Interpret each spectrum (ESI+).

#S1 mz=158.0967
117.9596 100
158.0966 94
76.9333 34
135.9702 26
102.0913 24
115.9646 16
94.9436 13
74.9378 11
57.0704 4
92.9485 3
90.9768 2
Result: Likely inorganic or metal-containing ion. Estimated probability 0.80. It comes off at 9.2 min.

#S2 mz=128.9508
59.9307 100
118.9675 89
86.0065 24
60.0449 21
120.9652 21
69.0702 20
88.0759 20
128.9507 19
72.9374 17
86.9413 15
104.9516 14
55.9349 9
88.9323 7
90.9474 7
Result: Likely inorganic or metal-containing ion. Estimated probability 0.80. It comes off at 9.2 min.

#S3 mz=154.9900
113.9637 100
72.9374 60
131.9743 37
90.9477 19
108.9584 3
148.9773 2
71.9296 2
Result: Likely inorganic or metal-containing ion. Estimated probability 0.80. It comes off at 9.2 min.

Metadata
Organism or sample type: Mus musculus
Acquired on: Q Exactive
Study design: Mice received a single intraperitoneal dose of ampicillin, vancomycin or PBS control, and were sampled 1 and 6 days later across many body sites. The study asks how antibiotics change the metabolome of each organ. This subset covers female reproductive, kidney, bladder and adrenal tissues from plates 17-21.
Extract: methanol-water (1:1)
Sex: female
Material: adrenal gland
Method: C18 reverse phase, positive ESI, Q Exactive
Data set: ABX 3D Mouse Plates 17-21
